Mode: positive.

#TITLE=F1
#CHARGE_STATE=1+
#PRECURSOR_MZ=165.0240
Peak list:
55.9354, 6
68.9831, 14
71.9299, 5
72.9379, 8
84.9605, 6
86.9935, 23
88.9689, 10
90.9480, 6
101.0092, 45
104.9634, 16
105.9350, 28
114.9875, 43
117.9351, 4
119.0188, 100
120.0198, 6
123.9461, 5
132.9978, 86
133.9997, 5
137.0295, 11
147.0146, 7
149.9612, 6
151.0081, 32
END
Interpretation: Reads as magnesium adduct ion (MgC3H9O6+). RT = 1.0 min CE 30.

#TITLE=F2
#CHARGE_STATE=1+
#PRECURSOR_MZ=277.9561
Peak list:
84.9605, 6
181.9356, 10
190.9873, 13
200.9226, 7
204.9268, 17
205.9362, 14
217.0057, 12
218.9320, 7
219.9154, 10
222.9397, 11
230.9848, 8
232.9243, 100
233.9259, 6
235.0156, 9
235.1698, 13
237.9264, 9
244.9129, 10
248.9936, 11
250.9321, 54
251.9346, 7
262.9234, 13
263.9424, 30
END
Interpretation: Reads as inorganic or metal-containing ion. RT = 1.0 min CE 30.

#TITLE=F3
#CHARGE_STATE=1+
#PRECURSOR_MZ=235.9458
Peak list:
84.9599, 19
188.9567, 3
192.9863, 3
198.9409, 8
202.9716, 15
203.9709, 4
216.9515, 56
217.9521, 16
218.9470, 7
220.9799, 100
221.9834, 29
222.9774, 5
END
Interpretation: Reads as inorganic or metal-containing ion. RT = 1.0 min CE 30.

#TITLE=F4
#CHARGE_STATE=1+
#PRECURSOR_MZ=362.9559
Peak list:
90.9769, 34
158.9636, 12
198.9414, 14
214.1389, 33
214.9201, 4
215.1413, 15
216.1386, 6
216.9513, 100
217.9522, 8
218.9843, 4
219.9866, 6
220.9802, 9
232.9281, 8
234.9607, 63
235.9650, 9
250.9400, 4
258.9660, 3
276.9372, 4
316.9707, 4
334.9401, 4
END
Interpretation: Reads as inorganic or metal-containing ion. RT = 1.0 min CE 30.

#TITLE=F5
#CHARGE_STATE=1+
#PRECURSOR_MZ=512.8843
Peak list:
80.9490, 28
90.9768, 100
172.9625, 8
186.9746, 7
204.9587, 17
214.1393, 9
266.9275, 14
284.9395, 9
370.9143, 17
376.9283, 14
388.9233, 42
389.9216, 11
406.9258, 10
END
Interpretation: Reads as inorganic or metal-containing ion. RT = 1.1 min CE 30.

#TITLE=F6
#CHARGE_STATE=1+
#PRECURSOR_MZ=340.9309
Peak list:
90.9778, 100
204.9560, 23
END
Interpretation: Reads as inorganic or metal-containing ion. RT = 1.1 min CE 30.

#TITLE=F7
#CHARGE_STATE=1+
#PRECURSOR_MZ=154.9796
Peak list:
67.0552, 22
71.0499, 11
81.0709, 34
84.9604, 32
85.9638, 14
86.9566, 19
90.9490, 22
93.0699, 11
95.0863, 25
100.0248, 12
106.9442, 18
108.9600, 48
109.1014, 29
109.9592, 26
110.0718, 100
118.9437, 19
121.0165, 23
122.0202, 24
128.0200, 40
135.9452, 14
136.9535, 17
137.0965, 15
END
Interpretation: Losses from the precursor: CH3NO to 109.9592. RT = 1.1 min CE 30.

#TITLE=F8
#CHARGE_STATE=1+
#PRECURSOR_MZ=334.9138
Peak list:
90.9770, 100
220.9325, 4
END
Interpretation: Reads as inorganic or metal-containing ion. RT = 1.1 min CE 30.

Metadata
Organism or sample type: Homo sapiens
Instrument: Agilent 6545 QTOF
Extract: 80% methanol
Strain: MDA-MB-231
Material: breast cancer cells
Genotype: control (empty vector)
This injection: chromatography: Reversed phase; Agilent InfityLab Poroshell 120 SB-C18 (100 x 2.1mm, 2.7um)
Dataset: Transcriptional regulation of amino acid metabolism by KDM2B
